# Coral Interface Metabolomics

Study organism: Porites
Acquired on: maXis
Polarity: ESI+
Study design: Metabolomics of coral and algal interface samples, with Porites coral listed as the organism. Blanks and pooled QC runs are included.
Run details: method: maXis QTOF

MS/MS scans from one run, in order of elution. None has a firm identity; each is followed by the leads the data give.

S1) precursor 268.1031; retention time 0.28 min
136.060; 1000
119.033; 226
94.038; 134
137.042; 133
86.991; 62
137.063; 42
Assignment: Likely Adenosine, Nc1ncnc2c1ncn2C1OC(CO)C(O)C1O (C10H13N5O4, [M+H]+). Likely class: Purine nucleosides. Estimated probability 0.84.
Structure candidates for C10H13N5O4 [M+H]+, most likely first: Adenosine, Nc1ncnc2c1ncn2C1OC(CO)C(O)C1O (0.84); other (0.16)
Assigned peaks: 119.033 = C4H7O4+ (C6H7N5 lost); 136.060 = C4H10NO4+ (C6H4N4 lost)

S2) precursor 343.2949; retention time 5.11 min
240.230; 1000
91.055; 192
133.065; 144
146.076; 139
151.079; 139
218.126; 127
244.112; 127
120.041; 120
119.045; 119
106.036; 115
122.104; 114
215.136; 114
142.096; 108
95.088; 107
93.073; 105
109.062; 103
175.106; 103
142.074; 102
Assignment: Ion formula probably C19H39N2O3+.

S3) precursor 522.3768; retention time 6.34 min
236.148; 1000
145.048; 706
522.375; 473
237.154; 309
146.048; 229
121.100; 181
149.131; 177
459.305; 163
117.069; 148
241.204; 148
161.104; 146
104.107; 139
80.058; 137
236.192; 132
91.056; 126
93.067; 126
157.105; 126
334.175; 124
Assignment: Ion formula probably C30H52NO6+. A better scan would help confirm this.

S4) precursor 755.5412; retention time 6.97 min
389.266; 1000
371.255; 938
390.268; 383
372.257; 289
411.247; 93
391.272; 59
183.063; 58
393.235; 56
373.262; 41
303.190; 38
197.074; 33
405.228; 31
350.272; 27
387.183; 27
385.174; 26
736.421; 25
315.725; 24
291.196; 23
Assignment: Ion formula probably C44H76NaO8+. Estimated probability 0.51.
Assigned peaks: 183.063 = C7H12NaO4+; 371.255 = C22H36NaO3+; 389.266 = C22H38NaO4+

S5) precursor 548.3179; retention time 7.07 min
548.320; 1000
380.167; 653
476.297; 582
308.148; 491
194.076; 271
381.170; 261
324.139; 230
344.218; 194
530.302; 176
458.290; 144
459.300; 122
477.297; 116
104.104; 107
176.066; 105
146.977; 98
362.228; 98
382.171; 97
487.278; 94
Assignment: Ion C28H47NNaO8+, likely [M+Na]+ of C28H47NO8; structure open. Estimated probability 0.71.
Structure candidates for C28H47NO8 [M+Na]+, most likely first: Tumonoic Acid B, CCCCCCCC=C(C)C(O)C(C)C(=O)N1CCCC1C(=O)OC(C(=O)OC(C)C(=O)O)C(C)CC (0.37); CCCCCCCC=C(C)C(O)C(C)C(=O)N1CCCC1C(=O)OC(C(=O)OC(C)C(=O)OC)C(C)C (in silico) (0.03); CCCCCCCCC=C(C)C(O)C(C)C(=O)N1CCCC1C(=O)OC(C(=O)OC(C)C(=O)O)C(C)C (in silico) (0.03); other (0.57)
Assigned peaks: 308.148 = C14H23NNaO5+; 344.218 = C19H31NNaO3+; 380.167 = C17H27NNaO7+ (C11H20O lost); 459.300 = C27H41NO5+•; 476.297 = C25H43NNaO6+ (C3H4O2 lost); 548.320 = C28H47NNaO8+ precursor

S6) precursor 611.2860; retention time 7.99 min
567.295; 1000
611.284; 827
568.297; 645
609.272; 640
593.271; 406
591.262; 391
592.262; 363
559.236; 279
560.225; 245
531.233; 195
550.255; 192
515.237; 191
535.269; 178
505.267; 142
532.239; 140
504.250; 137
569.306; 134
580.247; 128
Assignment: Ion C35H39N4O6+, likely [M+H]+ of C35H38N4O6; structure open.

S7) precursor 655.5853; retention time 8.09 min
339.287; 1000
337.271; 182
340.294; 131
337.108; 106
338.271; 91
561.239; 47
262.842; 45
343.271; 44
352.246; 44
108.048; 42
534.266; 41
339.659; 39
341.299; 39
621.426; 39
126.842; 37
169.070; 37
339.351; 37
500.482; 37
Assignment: Ion formula probably C38H80NaO6+. A better scan would help confirm this. Estimated probability 0.88.
Assigned peaks: 339.287 = C19H40NaO3+

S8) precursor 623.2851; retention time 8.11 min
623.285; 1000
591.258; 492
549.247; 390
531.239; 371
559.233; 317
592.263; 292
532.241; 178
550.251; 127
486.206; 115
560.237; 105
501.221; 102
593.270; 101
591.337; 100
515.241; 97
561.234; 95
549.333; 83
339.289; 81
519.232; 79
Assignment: Ion formula probably C36H39N4O6+. Likely class: Tetrapyrroles and derivatives. Estimated probability 0.82.
Structure candidates for C36H38N4O6 [M+H]+, most likely first: COC(=O)CCC1=C(C)C2=NC1=CC1=NC(=CC3=NC(=Cc4[nH]c(c(=C(C)O)c4C)=C2)C(C(C)=O)=C3C)C(C)=C1CCC(=O)OC (0.09); C=Cc1c2[nH]c(c1C)C=C1NC(=C3c4[nH]c(c(C)c4C(=O)C3C(=O)OC)C=c3[nH]c(c(C=O)c3CC)=C2)C(CCC(=O)OC)C1C (0.09); COC(=O)CCC1=C(C)c2cc3[nH]c(cc4[nH]c(cc5nc(cc1n2)C(CCC(=O)OC)=C5C)c(C1CO1)c4C)c(C1CO1)c3C (0.08); COC(=O)CCC1=C(C)c2cc3[nH]c(cc4nc(cc5[nH]c(cc1n2)c(CCC(=O)OC)c5C)C(C1CO1)=C4C)c(C1CO1)c3C (0.06); COC(=O)CCc1c(C)c2cc3nc(cc4nc(cc5[nH]c(cc1[nH]2)c(CCC(=O)OC)c5C)C(C1CO1)=C4C)C(C1CO1)=C3C (0.04); other (0.64)
Assigned peaks: 486.206 = C33H28NO3+ (C3H11N3O3 lost); 515.241 = C32H35O6+ (C4H4N4 lost); 531.239 = C33H31N4O3+ (C3H8O3 lost); 549.247 = C33H33N4O4+ (C3H6O2 lost); 559.233 = C34H31N4O4+ (C2H8O2 lost); 591.258 = C35H35N4O5+ (CH4O lost); 623.285 = C36H39N4O6+ precursor
